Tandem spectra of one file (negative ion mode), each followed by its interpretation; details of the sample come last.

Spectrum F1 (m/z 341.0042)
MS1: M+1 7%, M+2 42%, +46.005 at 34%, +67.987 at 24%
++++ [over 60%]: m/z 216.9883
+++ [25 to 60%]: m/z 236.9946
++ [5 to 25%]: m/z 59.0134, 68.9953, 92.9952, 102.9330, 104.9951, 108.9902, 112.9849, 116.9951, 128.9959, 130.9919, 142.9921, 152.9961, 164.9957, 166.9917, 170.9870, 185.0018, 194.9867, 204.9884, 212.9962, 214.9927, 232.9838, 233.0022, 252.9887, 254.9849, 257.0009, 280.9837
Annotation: Formula: undetermined. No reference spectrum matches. It comes off at 542 s. Collision energy 35.

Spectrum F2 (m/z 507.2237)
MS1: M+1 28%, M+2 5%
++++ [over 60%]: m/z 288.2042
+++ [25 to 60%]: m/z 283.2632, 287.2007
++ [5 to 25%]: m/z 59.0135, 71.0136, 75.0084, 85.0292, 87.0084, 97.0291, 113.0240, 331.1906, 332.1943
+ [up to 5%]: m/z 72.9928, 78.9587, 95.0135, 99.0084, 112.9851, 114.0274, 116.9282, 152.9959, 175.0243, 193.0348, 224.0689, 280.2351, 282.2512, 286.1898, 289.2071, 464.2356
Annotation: Ion formula probably C26H35O10-. Much of the strong signal is not assigned to this ion. It comes off at 543 s. Collision energy 35.

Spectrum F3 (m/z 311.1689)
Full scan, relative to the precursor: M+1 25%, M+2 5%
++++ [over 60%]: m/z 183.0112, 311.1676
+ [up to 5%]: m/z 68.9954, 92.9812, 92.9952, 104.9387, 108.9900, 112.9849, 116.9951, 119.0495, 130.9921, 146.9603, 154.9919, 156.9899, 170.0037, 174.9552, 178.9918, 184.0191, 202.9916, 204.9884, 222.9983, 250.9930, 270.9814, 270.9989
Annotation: Likely formula C17H28O3S ([M-H]-, ion C17H27O3S-). This scan alone may not settle the call. It comes off at 543 s. Collision energy 35.
Assigned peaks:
311.1676 C17H27O3S- (precursor)
183.0112 C8H7O3S-
Possible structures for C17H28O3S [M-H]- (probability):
4-undecylbenzenesulfonic acid, CCCCCCCCCCCc1ccc(S(=O)(=O)O)cc1: 15%
4-undecan-3-ylbenzenesulfonic acid, CCCCCCCCC(CC)c1ccc(S(=O)(=O)O)cc1: 3%
something else: 82%

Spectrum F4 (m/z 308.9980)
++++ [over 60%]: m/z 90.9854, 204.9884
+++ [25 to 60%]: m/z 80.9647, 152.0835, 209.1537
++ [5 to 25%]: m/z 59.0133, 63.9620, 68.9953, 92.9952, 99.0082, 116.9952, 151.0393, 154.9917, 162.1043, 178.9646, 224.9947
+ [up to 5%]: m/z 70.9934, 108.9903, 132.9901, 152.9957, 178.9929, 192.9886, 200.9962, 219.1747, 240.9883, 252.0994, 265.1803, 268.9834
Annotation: Formula: undetermined. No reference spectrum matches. The spectrum may be mixed. It comes off at 543 s. Collision energy 35.

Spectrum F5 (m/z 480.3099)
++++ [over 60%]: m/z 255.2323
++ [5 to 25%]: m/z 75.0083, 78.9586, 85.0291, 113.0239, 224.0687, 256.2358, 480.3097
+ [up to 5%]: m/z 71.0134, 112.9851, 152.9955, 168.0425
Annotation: Likely formula C23H48NO7P ([M-H]-, ion C23H47NO7P-). Likely class: Glycerophospholipids. The spectrum may be mixed. It comes off at 543 s. Collision energy 35.
Assigned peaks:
480.3097 C23H47NO7P- (precursor)
255.2323 C16H31O2-
224.0687 C7H15NO5P-
113.0239 C5H5O3-
85.0291 C4H5O2-
78.9586 O3P-
75.0083 C2H3O3-
Possible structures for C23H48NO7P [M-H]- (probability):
CCCCCCCCCCCCCCCC(=O)OCC(O)COP(=O)(O)OCCN(C)C: 30%
something else: 70%

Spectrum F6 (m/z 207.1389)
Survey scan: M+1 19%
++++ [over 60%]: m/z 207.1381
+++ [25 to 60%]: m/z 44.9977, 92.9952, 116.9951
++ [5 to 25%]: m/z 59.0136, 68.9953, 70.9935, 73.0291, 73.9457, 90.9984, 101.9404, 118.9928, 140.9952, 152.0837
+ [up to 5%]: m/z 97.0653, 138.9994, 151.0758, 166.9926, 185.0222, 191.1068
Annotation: Likely formula C13H20O2 ([M-H]-, ion C13H19O2-). It comes off at 543 s. Collision energy 35.

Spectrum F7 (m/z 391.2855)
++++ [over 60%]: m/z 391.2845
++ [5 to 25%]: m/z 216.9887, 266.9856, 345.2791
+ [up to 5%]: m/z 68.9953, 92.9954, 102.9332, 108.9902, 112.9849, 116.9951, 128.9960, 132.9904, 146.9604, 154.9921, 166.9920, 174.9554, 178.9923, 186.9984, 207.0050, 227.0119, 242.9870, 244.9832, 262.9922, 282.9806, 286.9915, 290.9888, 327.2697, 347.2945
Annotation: Ion formula probably C24H39O4-. The spectrum may be mixed. It comes off at 544 s. Collision energy 35.

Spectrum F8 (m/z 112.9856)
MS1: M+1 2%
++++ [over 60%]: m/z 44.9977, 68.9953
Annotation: Likely Trifluoroacetic acid, O=C(O)C(F)(F)F (C2HF3O2, [M-H]-). Likely class: Carboxylic acids and derivatives. It comes off at 544 s. Collision energy 35.
Assigned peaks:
68.9953 CF3-
Possible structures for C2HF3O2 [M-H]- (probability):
Trifluoroacetic acid, O=C(O)C(F)(F)F: 81%
something else: 19%

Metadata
Organism: Homo sapiens
Acquired on: Thermo Orbitrap Fusion Lumos Tribrid
Preparation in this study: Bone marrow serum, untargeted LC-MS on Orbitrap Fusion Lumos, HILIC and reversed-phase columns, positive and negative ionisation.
Run details: time: day 28 after CAR T infusion; method: reversed-phase negative; material: bone marrow serum; treatment: CD19 CAR T cell therapy; clinical group: leukemia, long-term responder to CD19 CAR T therapy
Project: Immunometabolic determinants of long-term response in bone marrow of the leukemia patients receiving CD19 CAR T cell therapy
